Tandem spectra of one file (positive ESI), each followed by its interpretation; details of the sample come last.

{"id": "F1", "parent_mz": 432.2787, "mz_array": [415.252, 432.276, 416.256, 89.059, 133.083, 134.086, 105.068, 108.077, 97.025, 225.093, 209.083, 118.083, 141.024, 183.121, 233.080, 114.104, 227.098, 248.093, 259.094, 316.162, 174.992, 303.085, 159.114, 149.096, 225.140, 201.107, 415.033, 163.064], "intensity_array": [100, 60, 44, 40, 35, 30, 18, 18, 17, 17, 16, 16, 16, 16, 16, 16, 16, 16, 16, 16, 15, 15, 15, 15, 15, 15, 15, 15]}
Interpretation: Neutral losses: NH3 to 415.252. Fragments with one fitting formula: 149.096 C10H13O+, 89.059 C4H9O2+. Possible markers: 89.059 (polyethylene glycol unit). Formula candidates: C22H42NO5S+ 0.45. Retention time: 149 s.

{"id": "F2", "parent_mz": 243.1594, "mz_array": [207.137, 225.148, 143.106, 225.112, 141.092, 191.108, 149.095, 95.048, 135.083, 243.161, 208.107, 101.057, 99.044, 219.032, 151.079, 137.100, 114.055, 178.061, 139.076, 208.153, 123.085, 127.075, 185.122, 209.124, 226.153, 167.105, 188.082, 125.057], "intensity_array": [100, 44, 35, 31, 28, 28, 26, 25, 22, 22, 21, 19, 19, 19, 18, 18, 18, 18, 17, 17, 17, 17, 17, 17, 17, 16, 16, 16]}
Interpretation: Best ion formula, uncertain: C13H23O4+. Some main peaks are unassigned, so the spectrum may be mixed. Retention time: 152 s.

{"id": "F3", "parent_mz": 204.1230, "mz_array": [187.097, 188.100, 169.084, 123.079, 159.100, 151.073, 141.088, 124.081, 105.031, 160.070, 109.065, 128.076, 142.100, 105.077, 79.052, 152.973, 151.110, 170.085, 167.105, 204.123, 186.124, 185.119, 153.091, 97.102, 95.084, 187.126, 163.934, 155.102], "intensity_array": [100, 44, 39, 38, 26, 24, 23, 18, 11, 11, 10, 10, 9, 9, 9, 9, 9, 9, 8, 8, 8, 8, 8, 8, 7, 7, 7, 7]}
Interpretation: Composition C9H18NO4+; not identified further. A better scan would help confirm this. Retention time: 148 s.

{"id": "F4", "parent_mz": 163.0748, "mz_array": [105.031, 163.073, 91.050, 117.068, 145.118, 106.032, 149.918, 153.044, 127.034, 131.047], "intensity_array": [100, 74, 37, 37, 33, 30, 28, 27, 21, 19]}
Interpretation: Composition C10H11O2+; not identified further. A better scan would help confirm this. Some main peaks are unassigned, so the spectrum may be mixed. Retention time: 156 s.

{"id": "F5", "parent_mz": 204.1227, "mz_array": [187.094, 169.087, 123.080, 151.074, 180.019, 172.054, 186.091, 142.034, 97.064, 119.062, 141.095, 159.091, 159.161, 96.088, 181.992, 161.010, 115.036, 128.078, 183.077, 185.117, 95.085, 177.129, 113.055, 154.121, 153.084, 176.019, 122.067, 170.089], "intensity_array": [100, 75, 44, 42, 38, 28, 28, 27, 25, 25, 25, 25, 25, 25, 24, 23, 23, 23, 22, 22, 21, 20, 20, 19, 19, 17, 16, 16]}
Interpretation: Best ion formula, uncertain: C9H18NO4+. Some main peaks are unassigned, so the spectrum may be mixed. Retention time: 150 s.

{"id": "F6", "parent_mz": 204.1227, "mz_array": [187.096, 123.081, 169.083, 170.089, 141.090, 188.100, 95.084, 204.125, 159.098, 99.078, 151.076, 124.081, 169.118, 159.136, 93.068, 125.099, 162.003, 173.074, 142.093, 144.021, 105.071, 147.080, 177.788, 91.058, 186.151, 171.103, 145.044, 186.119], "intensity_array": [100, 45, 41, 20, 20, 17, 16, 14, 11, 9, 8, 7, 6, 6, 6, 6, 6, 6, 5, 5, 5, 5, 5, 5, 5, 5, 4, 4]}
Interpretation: Likely formula C9H14O4 ([M+NH4]+, ion C9H18NO4+). A better scan would help confirm this. Retention time: 147 s.
Peak formulas, by exact mass: 187.096 C9H15O4+ (NH3 lost); 141.090 C8H13O2+ (CH5NO2 lost); 123.081 C8H11O+ (CH7NO3 lost)

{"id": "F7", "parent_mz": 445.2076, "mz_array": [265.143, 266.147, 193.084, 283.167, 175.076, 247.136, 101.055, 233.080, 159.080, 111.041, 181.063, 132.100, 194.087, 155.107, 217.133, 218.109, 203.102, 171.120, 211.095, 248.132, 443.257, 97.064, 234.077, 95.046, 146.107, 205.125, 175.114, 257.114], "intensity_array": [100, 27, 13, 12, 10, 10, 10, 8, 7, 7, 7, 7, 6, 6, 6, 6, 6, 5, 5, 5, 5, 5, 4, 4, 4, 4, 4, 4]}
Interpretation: [M+H]+ of C21H32O10; probably dihydrophaseic acid 4-O-glucoside, CC(C=CC1(O)C2(C)COC1(C)CC(OC1OC(CO)C(O)C(O)C1O)C2)=CC(=O)O or a near isomer. Likely class: Prenol lipids. Retention time: 151 s.
Peak formulas, by exact mass: 283.167 C19H23O2+; 265.143 C15H21O4+; 233.080 C13H13O4+; 211.095 C11H15O4+; 193.084 C11H13O3+; 181.063 C13H9O+; 159.080 C11H11O+; 97.064 C6H9O+
Chance of each structure for C21H32O10 [M+H]+: dihydrophaseic acid 4-O-glucoside, CC(C=CC1(O)C2(C)COC1(C)CC(OC1OC(CO)C(O)C(O)C1O)C2)=CC(=O)O, p=0.80; other, p=0.20

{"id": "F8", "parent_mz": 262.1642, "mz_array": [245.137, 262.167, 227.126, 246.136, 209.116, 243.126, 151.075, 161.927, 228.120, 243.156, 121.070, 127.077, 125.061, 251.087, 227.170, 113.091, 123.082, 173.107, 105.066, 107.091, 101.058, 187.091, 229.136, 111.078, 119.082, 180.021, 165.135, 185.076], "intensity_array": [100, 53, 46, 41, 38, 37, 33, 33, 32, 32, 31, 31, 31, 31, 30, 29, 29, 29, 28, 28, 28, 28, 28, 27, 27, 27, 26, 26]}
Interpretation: Best ion formula, uncertain: C12H24NO5+. A better scan would help confirm this. Some main peaks are unassigned, so the spectrum may be mixed. Retention time: 146 s.

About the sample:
Species: Homo sapiens
Mass spectrometer: maXis
Preparation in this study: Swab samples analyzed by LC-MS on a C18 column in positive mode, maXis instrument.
Material: skin swab, eye
Method: C18 column, positive mode, maXis
Project: Surferbiome London
Keywords: surferbiome, american gut
Repository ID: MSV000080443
